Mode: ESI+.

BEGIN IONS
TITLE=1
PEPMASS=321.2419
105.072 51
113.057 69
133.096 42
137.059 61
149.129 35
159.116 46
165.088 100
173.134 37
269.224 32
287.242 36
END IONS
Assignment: Small ions: 159.116 C12H15+. It comes off at 10.7 min.

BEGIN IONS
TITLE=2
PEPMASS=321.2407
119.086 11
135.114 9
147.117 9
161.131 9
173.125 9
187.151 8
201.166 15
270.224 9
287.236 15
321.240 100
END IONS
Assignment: The ion is C20H33O3+. A better scan would help confirm this. It comes off at 10.7 min.

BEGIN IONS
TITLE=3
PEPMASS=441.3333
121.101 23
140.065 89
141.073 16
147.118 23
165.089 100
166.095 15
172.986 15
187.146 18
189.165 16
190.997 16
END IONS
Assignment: C29H45O3+; most likely C29H44O3 as [M+H]+. No structure assigned. Some main peaks are unassigned, so the spectrum may be mixed. It comes off at 10.4 min.

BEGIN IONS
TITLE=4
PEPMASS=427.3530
105.070 6
133.101 6 C10H13+
137.094 6 C9H13O+
147.116 5 C11H15+
149.096 6 C10H13O+
149.130 5
165.089 100 C10H13O2+
166.093 11
177.161 5 C13H21+
205.119 8 C13H17O2+
END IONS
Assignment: Ion formula probably C29H47O2+. Likely class: Prenol lipids. (p = 0.75). It comes off at 10.5 min.
Chance of each structure for C29H46O2 [M+H]+: CC(C)=CCCC(C)=CCCC(C)CCCC1(C)CCc2c(C)c(O)c(C)c(C)c2O1: 45% | CC(C)=CCCC(C)=CCCC(C)=CCCC(C)CCc1c(C)c(O)c(C)c(C)c1O: 4% | other: 51%

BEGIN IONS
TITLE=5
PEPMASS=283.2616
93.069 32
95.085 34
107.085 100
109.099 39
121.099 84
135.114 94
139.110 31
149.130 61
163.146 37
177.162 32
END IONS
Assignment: The ion is C18H35O2+. This ion alone may not settle the call. Some main peaks are unassigned, so the spectrum may be mixed. It comes off at 10.4 min.

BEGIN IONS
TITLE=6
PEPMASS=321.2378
93.073 42
95.048 66 C6H7O+
105.070 49 C8H9+
107.085 38 C8H11+
113.058 100 C6H9O2+
119.083 47
121.100 51 C9H13+
131.085 41 C10H11+
145.100 37 C11H13+
147.113 53
END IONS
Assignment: Ion formula probably C20H33O3+. A better scan would help confirm this. (p = 0.64). It comes off at 10.6 min.

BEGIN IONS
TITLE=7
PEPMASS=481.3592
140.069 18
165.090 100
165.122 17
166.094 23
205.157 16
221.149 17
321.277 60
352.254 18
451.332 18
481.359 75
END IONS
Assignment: Tentative formulas, best first: C27H49N2O5+ 0.21. It comes off at 10.7 min.

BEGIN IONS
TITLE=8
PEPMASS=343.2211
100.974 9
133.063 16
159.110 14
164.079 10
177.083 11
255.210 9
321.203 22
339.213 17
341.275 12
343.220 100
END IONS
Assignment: Ion formula probably C20H32NaO3+. This ion alone may not settle the call. It comes off at 10.5 min.

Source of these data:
Source: Homo sapiens
Mass spectrometer: maXis
Study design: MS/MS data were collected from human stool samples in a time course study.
Material: stool
Method: maXis instrument, MS/MS
Data set: Human Stool Study from Human Stool
